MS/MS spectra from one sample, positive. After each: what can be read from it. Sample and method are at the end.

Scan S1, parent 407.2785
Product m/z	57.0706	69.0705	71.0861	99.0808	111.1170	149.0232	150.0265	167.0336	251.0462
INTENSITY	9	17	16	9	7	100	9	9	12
assignment	C4H9+	C5H9+	C5H11+	C6H11O+	C8H15+	C8H5O3+	-	C8H7O4+	-
Assignment: C24H39O5+; most likely C24H38O5 as [M+H]+. No structure assigned. Observed at 380 s.

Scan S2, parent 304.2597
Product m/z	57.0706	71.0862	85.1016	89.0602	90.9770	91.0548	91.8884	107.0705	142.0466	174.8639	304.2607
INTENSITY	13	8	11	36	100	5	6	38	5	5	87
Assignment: Best ion formula, uncertain: C18H35NNaO+. This ion alone may not settle the call. Observed at 398 s.

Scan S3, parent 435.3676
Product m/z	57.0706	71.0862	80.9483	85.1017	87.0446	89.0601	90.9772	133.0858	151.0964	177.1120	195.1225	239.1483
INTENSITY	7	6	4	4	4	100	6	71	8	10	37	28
assignment	C4H9+	C5H11+	-	C6H13+	C4H7O2+	-	-	-	C6H15O4+	-	C8H19O5+	C10H23O6+
Assignment: Tentatively CCCCCCCCCCCCCCOCCOCCOCCOCCOCCO or a related isomer (C24H50O6, [M+H]+). Class: Organooxygen compounds. Observed at 397 s.
Ranked candidates for C24H50O6 [M+H]+: 0.50 CCCCCCCCCCCCCCOCCOCCOCCOCCOCCO; 0.50 not listed

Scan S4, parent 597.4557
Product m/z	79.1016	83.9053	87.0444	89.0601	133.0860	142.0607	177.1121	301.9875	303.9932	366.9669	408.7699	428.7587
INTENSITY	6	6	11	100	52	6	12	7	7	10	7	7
assignment	-	-	C4H7O2+	C4H9O2+	C6H13O3+	-	C8H17O4+	-	-	-	-	-
Assignment: C31H65O10+; most likely C31H64O10 as [M+H]+. No structure assigned. Observed at 371 s.
Ranked candidates for C31H64O10 [M+H]+: 0.15 CCCCCCCCCCCCCOCCOCCOCCOCCOCCOCCOCCOCCOCCO; 0.85 not listed

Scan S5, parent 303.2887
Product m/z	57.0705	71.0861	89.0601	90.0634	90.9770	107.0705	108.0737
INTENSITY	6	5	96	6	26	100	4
assignment	C4H9+	C5H11+	-	-	-	C4H11O3+	-
Assignment: Tentatively 2-(2-tetradecoxyethoxy)ethanol, CCCCCCCCCCCCCCOCCOCCO or a related isomer (C18H38O3, [M+H]+). Observed at 400 s.
Ranked candidates for C18H38O3 [M+H]+: 0.50 2-(2-tetradecoxyethoxy)ethanol, CCCCCCCCCCCCCCOCCOCCO; 0.50 not listed

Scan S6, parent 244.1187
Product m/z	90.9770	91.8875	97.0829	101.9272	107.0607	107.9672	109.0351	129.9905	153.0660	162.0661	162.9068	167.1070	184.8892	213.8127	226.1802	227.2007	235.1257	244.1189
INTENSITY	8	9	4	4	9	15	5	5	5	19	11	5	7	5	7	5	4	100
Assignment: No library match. No confident formula. By mass alone: 167.1070 C10H15O2+, 107.0607 C6H7N2+. Observed at 434 s.

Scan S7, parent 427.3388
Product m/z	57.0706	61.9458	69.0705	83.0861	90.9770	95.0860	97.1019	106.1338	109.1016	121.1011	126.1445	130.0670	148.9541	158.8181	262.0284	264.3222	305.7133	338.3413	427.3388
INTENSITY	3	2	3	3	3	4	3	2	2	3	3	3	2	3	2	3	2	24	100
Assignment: Best ion formula, uncertain: C23H48NaO5+. This ion alone may not settle the call. Observed at 420 s.

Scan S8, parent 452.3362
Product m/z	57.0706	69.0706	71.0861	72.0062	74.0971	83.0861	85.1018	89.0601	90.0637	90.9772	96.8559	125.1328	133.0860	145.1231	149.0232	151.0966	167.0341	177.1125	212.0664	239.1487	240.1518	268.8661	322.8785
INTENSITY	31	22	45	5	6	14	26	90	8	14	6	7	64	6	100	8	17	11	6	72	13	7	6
assignment	C4H9+	C5H9+	C5H11+	-	-	C6H11+	C6H13+	-	-	-	-	C9H17+	-	C8H17O2+	C8H5O3+	C6H15O4+	C8H7O4+	-	-	-	-	-	-
Assignment: C26H46NO5+; most likely C26H42O5 as [M+NH4]+. No structure assigned. Observed at 405 s.

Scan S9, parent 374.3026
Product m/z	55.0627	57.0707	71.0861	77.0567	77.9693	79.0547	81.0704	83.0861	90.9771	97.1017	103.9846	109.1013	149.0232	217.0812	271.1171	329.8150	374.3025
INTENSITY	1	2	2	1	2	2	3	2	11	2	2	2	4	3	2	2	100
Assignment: Composition C22H41NNaO2+; not identified further. This ion alone may not settle the call. Observed at 382 s.

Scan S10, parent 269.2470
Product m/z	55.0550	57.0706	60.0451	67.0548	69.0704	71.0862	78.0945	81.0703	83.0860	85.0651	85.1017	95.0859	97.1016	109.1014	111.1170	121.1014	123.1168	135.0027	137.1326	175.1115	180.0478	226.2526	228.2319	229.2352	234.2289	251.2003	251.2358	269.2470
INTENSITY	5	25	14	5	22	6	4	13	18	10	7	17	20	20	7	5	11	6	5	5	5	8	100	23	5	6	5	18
assignment	C4H7+	C4H9+	-	C5H7+	C5H9+	C5H11+	-	C6H9+	C6H11+	C5H9O+	C6H13+	C7H11+	C7H13+	C8H13+	C8H15+	C9H13+	C9H15+	-	C10H17+	-	-	-	-	-	-	-	-	C17H33O2+ (precursor)
Assignment: Composition C17H33O2+; not identified further. Observed at 366 s.

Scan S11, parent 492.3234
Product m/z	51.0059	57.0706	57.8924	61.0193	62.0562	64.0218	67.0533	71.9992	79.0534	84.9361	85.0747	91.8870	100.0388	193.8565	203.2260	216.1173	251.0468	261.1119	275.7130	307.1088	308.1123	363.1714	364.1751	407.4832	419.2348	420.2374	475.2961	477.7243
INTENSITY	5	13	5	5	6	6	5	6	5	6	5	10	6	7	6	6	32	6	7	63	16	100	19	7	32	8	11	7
assignment	-	C4H9+	-	-	-	-	-	-	C6H7+	-	-	-	-	-	-	-	C12H12O4P+	-	-	C16H20O4P+	-	C20H28O4P+	-	-	C24H36O4P+	-	C28H44O4P+	-
Assignment: Tentatively bis(2,4-ditert-butylphenyl) hydrogen phosphate, CC(C)(C)c1ccc(OP(=O)(O)Oc2ccc(C(C)(C)C)cc2C(C)(C)C)c(C(C)(C)C)c1 (C28H43O4P, [M+NH4]+). Class: Organic phosphoric acids and derivatives. Observed at 429 s.
Ranked candidates for C28H43O4P [M+NH4]+: 0.61 bis(2,4-ditert-butylphenyl) hydrogen phosphate, CC(C)(C)c1ccc(OP(=O)(O)Oc2ccc(C(C)(C)C)cc2C(C)(C)C)c(C(C)(C)C)c1; 0.04 bis(2,6-ditert-butylphenyl) hydrogen phosphate, CC(C)(C)c1cccc(C(C)(C)C)c1OP(=O)(O)Oc1c(C(C)(C)C)cccc1C(C)(C)C; 0.03 bis(3,5-ditert-butylphenyl) hydrogen phosphate, CC(C)(C)c1cc(OP(=O)(O)Oc2cc(C(C)(C)C)cc(C(C)(C)C)c2)cc(C(C)(C)C)c1; 0.32 not listed

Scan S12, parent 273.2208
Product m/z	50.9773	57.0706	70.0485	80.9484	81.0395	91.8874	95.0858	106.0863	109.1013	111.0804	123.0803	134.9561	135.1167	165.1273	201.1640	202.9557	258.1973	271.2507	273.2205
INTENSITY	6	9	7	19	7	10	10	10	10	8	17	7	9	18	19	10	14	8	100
assignment	-	C4H9+	-	-	-	-	C7H11+	-	C8H13+	C7H11O+	C8H11O+	-	C10H15+	C11H17O+	C15H21+	-	C18H26O+•	-	C19H29O+ (precursor)
Assignment: Best ion formula, uncertain: C19H29O+. Observed at 406 s.
Ranked candidates for C19H28O [M+H]+: 0.07 CC12CCCC1C1CCC3=CCCC(=O)C3(C)C1CC2; 0.06 CC12CCCC1C1CC=C3CCCC(=O)C3(C)C1CC2; 0.87 not listed

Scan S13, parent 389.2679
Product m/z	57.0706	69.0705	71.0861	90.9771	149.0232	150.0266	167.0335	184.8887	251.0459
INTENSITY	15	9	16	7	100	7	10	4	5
assignment	C4H9+	C5H9+	C5H11+	-	C8H5O3+	-	C8H7O4+	-	-
Assignment: C24H37O4+; most likely C24H36O4 as [M+H]+. No structure assigned. Class: Benzene and substituted derivatives. Observed at 405 s.
Ranked candidates for C24H36O4 [M+H]+: 0.13 2-O-(2-cyclohexylethyl) 1-O-octyl benzene-1,2-dicarboxylate, CCCCCCCCOC(=O)c1ccccc1C(=O)OCCC1CCCCC1; 0.13 CCCCC(CC)COC(=O)c1ccccc1C(=O)OCCC1CCCCC1; 0.05 2-O-(2-ethylcyclohexyl) 1-O-octyl benzene-1,2-dicarboxylate, CCCCCCCCOC(=O)c1ccccc1C(=O)OC1CCCCC1CC; 0.69 not listed

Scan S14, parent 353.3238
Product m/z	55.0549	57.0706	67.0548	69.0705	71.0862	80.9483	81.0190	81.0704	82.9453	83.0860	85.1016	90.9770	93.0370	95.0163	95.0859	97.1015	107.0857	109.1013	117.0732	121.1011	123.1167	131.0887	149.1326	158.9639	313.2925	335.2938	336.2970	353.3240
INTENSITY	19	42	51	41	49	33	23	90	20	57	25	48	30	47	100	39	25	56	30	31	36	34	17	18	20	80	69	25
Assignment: A weak lead: FA 22:3, C22H38O2, [M+NH4]+. The selected precursor is its M+1 isotope peak. Observed at 383 s.

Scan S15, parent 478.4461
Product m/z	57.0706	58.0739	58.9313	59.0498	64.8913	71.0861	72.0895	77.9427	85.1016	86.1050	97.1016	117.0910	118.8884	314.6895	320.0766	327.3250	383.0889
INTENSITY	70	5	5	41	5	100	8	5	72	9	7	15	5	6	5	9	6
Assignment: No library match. No confident formula. By mass alone: 117.0910 C6H13O2+, 97.1016 C7H13+, 85.1016 C6H13+, 71.0861 C5H11+. Observed at 473 s.

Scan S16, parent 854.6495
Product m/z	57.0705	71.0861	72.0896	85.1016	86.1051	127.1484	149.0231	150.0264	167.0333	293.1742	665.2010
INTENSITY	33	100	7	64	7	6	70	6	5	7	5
assignment	C4H9+	C5H11+	-	C6H13+	-	C9H19+	C8H5O3+	-	C8H7O4+	C17H25O4+	-
Assignment: C52H88NO8+; most likely C26H42O4 as [2M+NH4]+. No structure assigned. Class: Benzene and substituted derivatives. This ion alone may not settle the call. Observed at 461 s.

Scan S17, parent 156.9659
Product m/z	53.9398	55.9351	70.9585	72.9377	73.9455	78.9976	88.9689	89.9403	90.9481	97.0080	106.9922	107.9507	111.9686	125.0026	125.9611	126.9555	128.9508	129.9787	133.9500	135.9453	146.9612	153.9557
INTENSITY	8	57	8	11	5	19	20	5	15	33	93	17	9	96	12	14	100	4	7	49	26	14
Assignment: Likely inorganic or metal-containing ion. Observed at 539 s.

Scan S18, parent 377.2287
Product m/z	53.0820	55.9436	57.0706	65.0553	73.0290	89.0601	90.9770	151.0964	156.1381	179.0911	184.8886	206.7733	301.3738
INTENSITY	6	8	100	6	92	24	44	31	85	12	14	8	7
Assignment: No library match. No confident formula. By mass alone: 156.1381 C9H18NO+, 89.0601 C4H9O2+, 73.0290 C3H5O2+. Observed at 410 s.

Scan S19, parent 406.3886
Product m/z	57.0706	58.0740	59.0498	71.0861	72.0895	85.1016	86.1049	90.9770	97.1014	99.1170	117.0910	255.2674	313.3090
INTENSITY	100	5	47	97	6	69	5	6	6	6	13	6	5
assignment	C4H9+	-	C3H7O+	C5H11+	-	C6H13+	-	-	C7H13+	C7H15+	C6H13O2+	-	-
Assignment: Tentatively CCCCCCCCCCCCCCOCC(C)OCC(C)OCC(C)O or a related isomer (C23H48O4, [M+NH4]+). Observed at 450 s.
Ranked candidates for C23H48O4 [M+NH4]+: 0.30 CCCCCCCCCCCCCCOCC(C)OCC(C)OCC(C)O; 0.04 2-[2-(2-tetradecoxypropoxy)propoxy]propan-1-ol, CCCCCCCCCCCCCCOC(C)COC(C)COC(C)CO; 0.66 not listed

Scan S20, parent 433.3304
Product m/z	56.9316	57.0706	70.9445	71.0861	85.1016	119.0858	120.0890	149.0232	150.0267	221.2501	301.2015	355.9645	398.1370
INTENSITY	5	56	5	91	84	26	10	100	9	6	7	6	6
assignment	-	C4H9+	-	C5H11+	C6H13+	C9H11+	-	C8H5O3+	-	-	-	-	-
Assignment: C27H45O4+; most likely C27H44O4 as [M+H]+. No structure assigned. Class: Benzene and substituted derivatives. Observed at 464 s.
Ranked candidates for C27H44O4 [M+H]+: 0.14 CC(C)CCCCCCCOC(=O)c1ccccc1C(=O)OCCCCCCC(C)C; 0.09 2-O-decyl 1-O-nonyl benzene-1,2-dicarboxylate, CCCCCCCCCCOC(=O)c1ccccc1C(=O)OCCCCCCCCC; 0.77 not listed

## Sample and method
Mass spectrometer: Q Exactive
Study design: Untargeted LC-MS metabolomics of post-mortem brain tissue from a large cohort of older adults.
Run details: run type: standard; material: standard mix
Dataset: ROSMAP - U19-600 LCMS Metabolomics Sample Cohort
Tags: brain
Repository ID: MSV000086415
